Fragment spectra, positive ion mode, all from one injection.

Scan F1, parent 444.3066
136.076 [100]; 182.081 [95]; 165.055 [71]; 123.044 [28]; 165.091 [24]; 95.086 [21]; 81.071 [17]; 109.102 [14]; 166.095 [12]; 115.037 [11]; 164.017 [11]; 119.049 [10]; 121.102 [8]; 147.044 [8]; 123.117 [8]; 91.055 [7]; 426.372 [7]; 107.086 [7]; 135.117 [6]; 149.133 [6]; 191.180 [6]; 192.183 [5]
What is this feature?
Small ions: 149.133 C11H17+, 136.076 C8H10NO+, 135.117 C10H15+, 123.117 C9H15+, 123.044 C7H7O2+, 109.102 C8H13+, 107.086 C8H11+, 95.086 C7H11+, 91.055 C7H7+, 81.071 C6H9+. Commonly read as 136.076 (tyrosine immonium), though other structures fit. No confident formula. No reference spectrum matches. tR 591 s.

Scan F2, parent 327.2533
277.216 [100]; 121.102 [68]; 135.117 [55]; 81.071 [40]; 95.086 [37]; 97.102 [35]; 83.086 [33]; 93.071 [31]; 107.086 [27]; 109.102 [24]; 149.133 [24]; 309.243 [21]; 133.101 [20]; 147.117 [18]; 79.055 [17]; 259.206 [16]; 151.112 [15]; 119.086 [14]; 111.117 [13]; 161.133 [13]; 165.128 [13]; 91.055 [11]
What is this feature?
C19H35O4+; most likely C19H34O4 as [M+H]+. No structure assigned. Class: Fatty Acyls. Confidence 0.75. tR 593 s.
Peak assignments: m/z 309.243 C19H33O3+ (loss of H2O); m/z 277.216 C18H29O2+ (loss of CH6O2); m/z 259.206 C18H27O+ (loss of CH8O3); m/z 165.128 C11H17O+; m/z 161.133 C12H17+; m/z 151.112 C10H15O+; m/z 149.133 C11H17+; m/z 147.117 C11H15+; m/z 135.117 C10H15+; m/z 133.101 C10H13+; m/z 119.086 C9H11+; m/z 111.117 C8H15+; m/z 109.102 C8H13+; m/z 107.086 C8H11+; m/z 97.102 C7H13+; m/z 95.086 C7H11+; m/z 93.071 C7H9+; m/z 91.055 C7H7+; m/z 83.086 C6H11+; m/z 81.071 C6H9+; m/z 79.055 C6H7+

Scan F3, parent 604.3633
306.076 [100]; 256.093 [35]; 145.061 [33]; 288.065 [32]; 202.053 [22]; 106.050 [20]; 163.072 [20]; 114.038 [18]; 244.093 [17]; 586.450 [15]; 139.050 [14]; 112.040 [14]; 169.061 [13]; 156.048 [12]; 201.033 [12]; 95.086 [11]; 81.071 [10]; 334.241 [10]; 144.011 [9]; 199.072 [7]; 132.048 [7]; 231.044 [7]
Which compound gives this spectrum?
Small ions: 169.061 C7H9N2O3+, 145.061 C5H9N2O3+, 139.050 C6H7N2O2+, 112.040 C5H6NO2+, 106.050 C3H8NO3+, 95.086 C7H11+, 81.071 C6H9+. No confident formula. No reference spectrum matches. tR 596 s.

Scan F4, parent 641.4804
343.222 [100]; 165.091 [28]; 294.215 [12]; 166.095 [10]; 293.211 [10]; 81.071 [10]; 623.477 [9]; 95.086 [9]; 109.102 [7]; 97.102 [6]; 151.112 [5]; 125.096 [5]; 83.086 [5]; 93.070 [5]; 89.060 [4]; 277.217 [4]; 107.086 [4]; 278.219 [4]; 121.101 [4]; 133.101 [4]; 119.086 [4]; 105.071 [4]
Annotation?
Best ion formula, uncertain: C33H69O11+. This ion alone may not settle the call. Much of the strong signal is not assigned to this ion. tR 597 s.

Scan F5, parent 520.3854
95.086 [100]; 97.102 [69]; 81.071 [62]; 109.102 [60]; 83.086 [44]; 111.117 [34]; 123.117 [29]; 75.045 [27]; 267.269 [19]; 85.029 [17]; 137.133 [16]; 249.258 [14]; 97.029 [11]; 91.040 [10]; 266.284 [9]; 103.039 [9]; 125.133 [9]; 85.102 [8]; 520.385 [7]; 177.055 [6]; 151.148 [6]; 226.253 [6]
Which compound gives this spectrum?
Candidate ion formulas, none certain: C27H54NO8+ (score 0.79, explains 100%). If C27H54NO8+: main product ions: 267.269 C18H35O+, 266.284 C18H36N+, 249.258 C18H33+, 226.253 C15H32N+, 177.055 C10H9O3+, 151.148 C11H19+, 137.133 C10H17+, 125.133 C9H17+, 123.117 C9H15+, 111.117 C8H15+, 109.102 C8H13+, 103.039 C4H7O3+, 97.102 C7H13+, 97.029 C5H5O2+, 95.086 C7H11+, 91.040 C3H7O3+, 85.102 C6H13+, 85.029 C4H5O2+, 83.086 C6H11+, 81.071 C6H9+, 75.045 C3H7O2+. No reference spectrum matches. tR 598 s.

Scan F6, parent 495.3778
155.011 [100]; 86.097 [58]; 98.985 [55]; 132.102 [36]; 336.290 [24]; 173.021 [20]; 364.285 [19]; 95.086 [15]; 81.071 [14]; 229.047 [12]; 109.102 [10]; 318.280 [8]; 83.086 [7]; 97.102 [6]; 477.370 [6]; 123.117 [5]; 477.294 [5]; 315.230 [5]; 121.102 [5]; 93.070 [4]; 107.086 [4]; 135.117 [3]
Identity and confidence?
Small ions: 132.102 C6H14NO2+, 123.117 C9H15+, 109.102 C8H13+, 97.102 C7H13+, 95.086 C7H11+, 86.097 C5H12N+, 83.086 C6H11+, 81.071 C6H9+. Commonly read as 86.097 (leucine or isoleucine immonium), though other structures fit. No confident formula. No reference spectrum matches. tR 598 s.

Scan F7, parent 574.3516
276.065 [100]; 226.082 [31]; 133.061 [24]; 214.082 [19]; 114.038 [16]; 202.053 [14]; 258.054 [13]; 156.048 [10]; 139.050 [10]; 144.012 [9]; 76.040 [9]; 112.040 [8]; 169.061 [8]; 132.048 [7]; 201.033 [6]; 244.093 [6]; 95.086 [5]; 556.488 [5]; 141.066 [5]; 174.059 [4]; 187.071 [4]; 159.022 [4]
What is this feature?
Small ions: 169.061 C7H9N2O3+, 139.050 C6H7N2O2+, 112.040 C5H6NO2+, 95.086 C7H11+, 76.040 C2H6NO2+. No confident formula. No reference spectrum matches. tR 599 s.

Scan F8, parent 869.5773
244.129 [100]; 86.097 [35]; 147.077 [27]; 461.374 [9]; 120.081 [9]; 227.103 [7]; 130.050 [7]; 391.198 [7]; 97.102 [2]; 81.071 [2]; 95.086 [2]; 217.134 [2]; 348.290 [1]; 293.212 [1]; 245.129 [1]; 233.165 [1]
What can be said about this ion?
C47H77N6O9+; most likely C47H76N6O9 as [M+H]+. No structure assigned. Confidence 0.72. tR 600 s.
Peak assignments: m/z 461.374 C28H49N2O3+; m/z 244.129 C10H18N3O4+; m/z 227.103 C10H15N2O4+; m/z 147.077 C5H11N2O3+; m/z 130.050 C5H8NO3+; m/z 120.081 C8H10N+; m/z 86.097 C5H12N+

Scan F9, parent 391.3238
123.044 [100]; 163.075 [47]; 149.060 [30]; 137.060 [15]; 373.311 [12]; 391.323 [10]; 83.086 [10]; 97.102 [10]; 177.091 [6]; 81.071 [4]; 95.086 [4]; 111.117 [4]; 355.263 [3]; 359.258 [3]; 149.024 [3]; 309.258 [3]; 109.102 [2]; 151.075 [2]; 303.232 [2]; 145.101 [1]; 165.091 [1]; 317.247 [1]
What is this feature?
C25H43O3+; most likely C25H42O3 as [M+H]+. No structure assigned. Confidence 0.72. tR 601 s.
Peak assignments: m/z 391.323 C25H43O3+ (precursor); m/z 373.311 C25H41O2+ (loss of H2O); m/z 177.091 C11H13O2+; m/z 163.075 C10H11O2+; m/z 149.060 C9H9O2+; m/z 137.060 C8H9O2+; m/z 123.044 C7H7O2+; m/z 97.102 C7H13+; m/z 83.086 C6H11+; m/z 81.071 C6H9+

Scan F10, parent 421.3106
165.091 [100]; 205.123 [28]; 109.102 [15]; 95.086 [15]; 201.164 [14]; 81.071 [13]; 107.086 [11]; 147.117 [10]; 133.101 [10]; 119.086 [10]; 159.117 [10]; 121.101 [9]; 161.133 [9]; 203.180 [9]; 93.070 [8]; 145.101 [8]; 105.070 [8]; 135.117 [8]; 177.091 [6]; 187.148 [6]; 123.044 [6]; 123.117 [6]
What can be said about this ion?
Best ion formula, uncertain: C29H41O2+. Confidence 0.76. tR 601 s.
Possible structures (probability): CC(C)=CCCC(C)=CC=CC(C)=CC=CC1(C)CCc2c(C)c(O)c(C)c(C)c2O1 as [M+H]+: 19%; COc1cc(C)c(OC)c(CC=C(C)CC(O)C=C(C)CCC=C(C)C(O)CC=C(C)C)c1 as [M+H-2H2O]+ (in silico): 5%; CC(=CCCC(C)=CCCC1(C)CCc2c(C)c(O)c(C)c(C)c2O1)CCC=C(CO)CO as [M+H-2H2O]+: 3%; none of these: 73%
Peak assignments: m/z 205.123 C13H17O2+; m/z 203.180 C15H23+; m/z 201.164 C15H21+; m/z 187.148 C14H19+; m/z 177.091 C11H13O2+; m/z 165.091 C10H13O2+; m/z 161.133 C12H17+; m/z 159.117 C12H15+; m/z 147.117 C11H15+; m/z 145.101 C11H13+; m/z 135.117 C10H15+; m/z 133.101 C10H13+; m/z 123.117 C9H15+; m/z 123.044 C7H7O2+; m/z 119.086 C9H11+; m/z 109.102 C8H13+; m/z 107.086 C8H11+; m/z 105.070 C8H9+; m/z 95.086 C7H11+; m/z 93.070 C7H9+; m/z 81.071 C6H9+

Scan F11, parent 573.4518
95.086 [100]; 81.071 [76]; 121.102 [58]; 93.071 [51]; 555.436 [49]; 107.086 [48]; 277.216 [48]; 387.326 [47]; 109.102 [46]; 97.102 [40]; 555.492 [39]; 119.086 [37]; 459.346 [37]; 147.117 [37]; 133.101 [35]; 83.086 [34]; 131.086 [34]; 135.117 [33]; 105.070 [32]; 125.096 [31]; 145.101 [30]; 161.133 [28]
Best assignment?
Best ion formula, uncertain: C36H61O5+. A better scan would help confirm this. Confidence 0.89. tR 602 s.
Peak assignments: m/z 459.346 C29H47O4+; m/z 387.326 C26H43O2+; m/z 277.216 C18H29O2+; m/z 161.133 C12H17+; m/z 147.117 C11H15+; m/z 145.101 C11H13+; m/z 135.117 C10H15+; m/z 133.101 C10H13+; m/z 131.086 C10H11+; m/z 125.096 C8H13O+; m/z 119.086 C9H11+; m/z 109.102 C8H13+; m/z 107.086 C8H11+; m/z 105.070 C8H9+; m/z 97.102 C7H13+; m/z 95.086 C7H11+; m/z 93.071 C7H9+; m/z 83.086 C6H11+; m/z 81.071 C6H9+

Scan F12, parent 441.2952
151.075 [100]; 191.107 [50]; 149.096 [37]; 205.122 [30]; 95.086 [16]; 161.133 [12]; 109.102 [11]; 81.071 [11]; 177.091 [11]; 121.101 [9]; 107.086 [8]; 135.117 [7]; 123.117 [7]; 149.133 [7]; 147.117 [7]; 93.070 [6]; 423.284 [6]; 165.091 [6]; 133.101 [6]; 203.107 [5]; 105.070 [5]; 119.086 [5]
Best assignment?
Small ions: 161.133 C12H17+, 149.133 C11H17+, 147.117 C11H15+, 135.117 C10H15+, 133.101 C10H13+, 123.117 C9H15+, 109.102 C8H13+, 107.086 C8H11+, 95.086 C7H11+, 93.070 C7H9+, 81.071 C6H9+. No confident formula. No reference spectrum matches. tR 606 s.

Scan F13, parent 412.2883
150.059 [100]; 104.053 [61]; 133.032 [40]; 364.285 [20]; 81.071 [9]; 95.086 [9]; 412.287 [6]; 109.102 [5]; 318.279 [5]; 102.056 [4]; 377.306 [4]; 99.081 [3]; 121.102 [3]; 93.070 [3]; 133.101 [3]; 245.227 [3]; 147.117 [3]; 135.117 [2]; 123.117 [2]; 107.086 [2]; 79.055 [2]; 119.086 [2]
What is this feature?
A weak lead: FA 18:2 amide of methionine, C23H41NO3S, [M+H]+. Confidence 0.59. tR 607 s.
Peak assignments: m/z 412.287 C23H42NO3S+ (precursor); m/z 364.285 C22H38NO3+ (loss of CH4S); m/z 318.279 C21H36NO+ (loss of C2H6O2S); m/z 150.059 C5H12NO2S+; m/z 133.032 C5H9O2S+; m/z 109.102 C8H13+; m/z 104.053 C4H10NS+; m/z 95.086 C7H11+; m/z 81.071 C6H9+

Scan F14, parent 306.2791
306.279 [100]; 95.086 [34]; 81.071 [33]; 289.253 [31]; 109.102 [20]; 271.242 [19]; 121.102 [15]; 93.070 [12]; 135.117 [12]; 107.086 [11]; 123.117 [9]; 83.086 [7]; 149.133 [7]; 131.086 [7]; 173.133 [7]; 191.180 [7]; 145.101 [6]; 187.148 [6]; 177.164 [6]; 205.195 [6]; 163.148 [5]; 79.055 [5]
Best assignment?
A weak lead: FA 20:3 amide, C20H35NO, [M+H]+. Confidence 0.64. tR 608 s.
Peak assignments: m/z 306.279 C20H36NO+ (precursor); m/z 289.253 C20H33O+ (loss of NH3); m/z 271.242 C20H31+ (loss of H2O + NH3); m/z 205.195 C15H25+; m/z 191.180 C14H23+; m/z 177.164 C13H21+; m/z 163.148 C12H19+; m/z 149.133 C11H17+; m/z 145.101 C11H13+; m/z 135.117 C10H15+; m/z 131.086 C10H11+; m/z 123.117 C9H15+; m/z 109.102 C8H13+; m/z 107.086 C8H11+; m/z 95.086 C7H11+; m/z 93.070 C7H9+; m/z 83.086 C6H11+; m/z 81.071 C6H9+; m/z 79.055 C6H7+

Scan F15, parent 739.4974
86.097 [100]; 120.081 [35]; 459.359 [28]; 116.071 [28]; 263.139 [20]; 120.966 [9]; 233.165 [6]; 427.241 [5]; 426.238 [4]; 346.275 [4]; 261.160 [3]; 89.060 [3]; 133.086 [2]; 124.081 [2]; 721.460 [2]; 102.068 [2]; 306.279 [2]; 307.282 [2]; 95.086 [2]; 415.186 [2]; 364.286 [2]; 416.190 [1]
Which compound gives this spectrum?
C42H67N4O7+; most likely C42H66N4O7 as [M+H]+. No structure assigned. Class: Carboxylic acids and derivatives. Confidence 0.90. tR 609 s.
Possible structures for C42H66N4O7 [M+H]+ (probability): CCCCCC=CCC=CCCCCCCCC(=O)NC(C(=O)NC(C(=O)NC(Cc1ccccc1)C(=O)N1CCCC1C(=O)O)C(C)CC)C(C)O (in silico): 18%; none of these: 82%
Peak assignments: m/z 459.359 C28H47N2O3+; m/z 426.238 C24H32N3O4+; m/z 263.139 C14H19N2O3+; m/z 233.165 C14H21N2O+; m/z 120.081 C8H10N+; m/z 116.071 C5H10NO2+; m/z 86.097 C5H12N+

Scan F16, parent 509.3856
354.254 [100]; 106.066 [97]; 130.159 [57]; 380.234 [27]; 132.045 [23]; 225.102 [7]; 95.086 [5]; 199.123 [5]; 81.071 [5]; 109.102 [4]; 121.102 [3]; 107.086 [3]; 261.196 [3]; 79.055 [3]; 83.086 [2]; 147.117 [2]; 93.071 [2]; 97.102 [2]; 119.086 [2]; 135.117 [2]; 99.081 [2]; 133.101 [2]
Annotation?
[M+H]+ of C31H48N4O2; best candidate, uncertain: CCCCCCCCNC(=O)Nc1ccc(Cc2ccc(NC(=O)NCCCCCCCC)cc2)cc1. Class: Benzene and substituted derivatives. Confidence 0.64. tR 609 s.
Possible structures for C31H48N4O2 [M+H]+ (probability): CCCCCCCCNC(=O)Nc1ccc(Cc2ccc(NC(=O)NCCCCCCCC)cc2)cc1: 64%; CCCCC(CC)CNC(=O)Nc1ccc(Cc2ccc(NC(=O)NCC(CC)CCCC)cc2)cc1: 4%; none of these: 32%
Peak assignments: m/z 380.234 C23H30N3O2+; m/z 354.254 C22H32N3O+; m/z 225.102 C14H13N2O+; m/z 199.123 C13H15N2+; m/z 132.045 C8H6NO+; m/z 130.159 C8H20N+; m/z 106.066 C7H8N+; m/z 95.086 C7H11+; m/z 81.071 C6H9+

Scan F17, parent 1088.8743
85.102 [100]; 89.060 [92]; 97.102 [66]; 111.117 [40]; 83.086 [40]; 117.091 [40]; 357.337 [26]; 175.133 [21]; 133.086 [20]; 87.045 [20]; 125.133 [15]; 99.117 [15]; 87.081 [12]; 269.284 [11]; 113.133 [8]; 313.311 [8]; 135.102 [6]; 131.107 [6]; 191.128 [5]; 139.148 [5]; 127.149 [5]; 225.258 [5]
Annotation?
Small ions: 139.148 C10H19+, 135.102 C6H15O3+, 133.086 C6H13O3+, 131.107 C7H15O2+, 127.149 C9H19+, 125.133 C9H17+, 117.091 C6H13O2+, 113.133 C8H17+, 111.117 C8H15+, 99.117 C7H15+, 97.102 C7H13+, 89.060 C4H9O2+, 87.081 C5H11O+, 87.045 C4H7O2+, 85.102 C6H13+, 83.086 C6H11+. Commonly read as 133.086 (polyethylene glycol unit), 89.060 (polyethylene glycol unit), though other structures fit. No confident formula. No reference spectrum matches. tR 611 s.

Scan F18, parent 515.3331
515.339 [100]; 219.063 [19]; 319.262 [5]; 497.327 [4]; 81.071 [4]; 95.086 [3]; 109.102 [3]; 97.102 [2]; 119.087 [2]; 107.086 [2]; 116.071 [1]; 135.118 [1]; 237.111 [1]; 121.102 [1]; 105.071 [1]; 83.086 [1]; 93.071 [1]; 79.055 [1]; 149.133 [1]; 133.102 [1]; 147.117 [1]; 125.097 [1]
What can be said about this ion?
Small ions: 149.133 C11H17+, 147.117 C11H15+, 135.118 C10H15+, 133.102 C10H13+, 125.097 C8H13O+, 116.071 C5H10NO2+, 109.102 C8H13+, 107.086 C8H11+, 105.071 C8H9+, 97.102 C7H13+, 95.086 C7H11+, 93.071 C7H9+, 83.086 C6H11+, 81.071 C6H9+, 79.055 C6H7+. No confident formula. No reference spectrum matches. tR 612 s.

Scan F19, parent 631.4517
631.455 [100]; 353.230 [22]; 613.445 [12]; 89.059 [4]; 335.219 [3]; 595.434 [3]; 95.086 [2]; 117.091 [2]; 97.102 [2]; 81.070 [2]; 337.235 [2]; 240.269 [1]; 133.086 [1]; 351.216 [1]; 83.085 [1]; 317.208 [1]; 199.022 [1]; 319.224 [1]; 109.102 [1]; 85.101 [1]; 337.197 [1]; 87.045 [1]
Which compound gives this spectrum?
Best ion formula, uncertain: C36H64NaO7+. A better scan would help confirm this. Confidence 0.56. tR 614 s.
Peak assignments: m/z 631.455 C36H64NaO7+ (precursor); m/z 613.445 C36H62NaO6+ (loss of H2O); m/z 353.230 C18H34NaO5+; m/z 337.235 C18H34NaO4+; m/z 335.219 C18H32NaO4+; m/z 319.224 C18H32NaO3+; m/z 317.208 C18H30NaO3+; m/z 199.022 C6H8NaO6+; m/z 117.091 C6H13O2+; m/z 109.102 C8H13+; m/z 97.102 C7H13+; m/z 95.086 C7H11+; m/z 87.045 C4H7O2+; m/z 85.101 C6H13+; m/z 83.085 C6H11+; m/z 81.070 C6H9+

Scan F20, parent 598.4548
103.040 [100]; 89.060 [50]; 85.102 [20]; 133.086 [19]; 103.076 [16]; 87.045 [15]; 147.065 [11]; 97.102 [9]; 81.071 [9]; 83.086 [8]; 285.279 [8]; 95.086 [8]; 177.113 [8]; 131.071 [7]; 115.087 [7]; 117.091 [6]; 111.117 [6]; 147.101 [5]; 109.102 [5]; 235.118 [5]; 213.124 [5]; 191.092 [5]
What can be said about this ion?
Likely CCCCCCCCCCCCCCOCCOCCOCCOCCOCCOCCOCCOCC(=O)O or a close isomer (C30H60O10, [M+NH4]+). Class: Carboxylic acids and derivatives. Confidence 0.71. tR 616 s.
Possible structures for C30H60O10 [M+NH4]+ (probability): CCCCCCCCCCCCCCOCCOCCOCCOCCOCCOCCOCCOCC(=O)O: 71%; none of these: 29%
Peak assignments: m/z 285.279 C18H37O2+; m/z 235.118 C10H19O6+; m/z 191.092 C8H15O5+; m/z 177.113 C8H17O4+; m/z 147.101 C7H15O3+; m/z 147.065 C6H11O4+; m/z 133.086 C6H13O3+; m/z 131.071 C6H11O3+; m/z 117.091 C6H13O2+; m/z 111.117 C8H15+; m/z 109.102 C8H13+; m/z 103.076 C5H11O2+; m/z 103.040 C4H7O3+; m/z 97.102 C7H13+; m/z 95.086 C7H11+; m/z 89.060 C4H9O2+; m/z 87.045 C4H7O2+; m/z 85.102 C6H13+; m/z 83.086 C6H11+; m/z 81.071 C6H9+

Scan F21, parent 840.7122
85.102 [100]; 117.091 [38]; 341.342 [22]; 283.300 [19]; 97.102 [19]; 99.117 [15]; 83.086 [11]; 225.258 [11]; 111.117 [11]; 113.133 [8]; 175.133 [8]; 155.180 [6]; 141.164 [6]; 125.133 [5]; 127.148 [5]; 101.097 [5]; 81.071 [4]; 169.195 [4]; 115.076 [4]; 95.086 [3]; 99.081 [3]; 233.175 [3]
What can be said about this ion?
C46H98NO11+; most likely C46H94O11 as [M+NH4]+. No structure assigned. Confidence 0.89. tR 616 s.
Possible structures for C46H94O11 [M+NH4]+ (probability): CCCCCCCCCCCCCCCCOCC(C)OCC(C)OCC(C)OCC(C)OCC(C)OCC(C)OCC(C)OCC(C)OCC(C)OCC(C)O (in silico): 20%; none of these: 80%
Peak assignments: m/z 341.342 C22H45O2+; m/z 283.300 C19H39O+; m/z 225.258 C16H33+; m/z 175.133 C9H19O3+; m/z 155.180 C11H23+; m/z 141.164 C10H21+; m/z 127.148 C9H19+; m/z 125.133 C9H17+; m/z 117.091 C6H13O2+; m/z 113.133 C8H17+; m/z 111.117 C8H15+; m/z 101.097 C6H13O+; m/z 99.117 C7H15+; m/z 97.102 C7H13+; m/z 85.102 C6H13+; m/z 83.086 C6H11+; m/z 81.071 C6H9+

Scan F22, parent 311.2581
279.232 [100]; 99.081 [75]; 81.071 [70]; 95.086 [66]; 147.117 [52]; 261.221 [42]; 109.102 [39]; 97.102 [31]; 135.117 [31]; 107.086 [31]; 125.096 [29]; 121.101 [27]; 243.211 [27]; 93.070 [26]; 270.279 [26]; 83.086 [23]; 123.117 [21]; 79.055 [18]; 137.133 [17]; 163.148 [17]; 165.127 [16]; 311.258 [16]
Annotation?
A weak lead: FA 18:2;O methyl ester, C19H34O3, [M+H]+. Confidence 0.53. tR 618 s.
Peak assignments: m/z 311.258 C19H35O3+ (precursor); m/z 279.232 C18H31O2+ (loss of CH4O); m/z 261.221 C18H29O+ (loss of CH6O2); m/z 243.211 C18H27+ (loss of CH8O3); m/z 165.127 C11H17O+; m/z 163.148 C12H19+; m/z 147.117 C11H15+; m/z 137.133 C10H17+; m/z 135.117 C10H15+; m/z 125.096 C8H13O+; m/z 123.117 C9H15+; m/z 109.102 C8H13+; m/z 107.086 C8H11+; m/z 99.081 C6H11O+; m/z 97.102 C7H13+; m/z 95.086 C7H11+; m/z 93.070 C7H9+; m/z 83.086 C6H11+; m/z 81.071 C6H9+; m/z 79.055 C6H7+

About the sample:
Species: Mus musculus
Acquired on: Q Exactive
Preparation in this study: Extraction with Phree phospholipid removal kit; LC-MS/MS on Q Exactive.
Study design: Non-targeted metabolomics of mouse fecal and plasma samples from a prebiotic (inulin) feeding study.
Material: feces
Treatment: inulin prebiotic
Extract: Phree phospholipid removal kit
Project: Plasma and Fecal Samples
Accession: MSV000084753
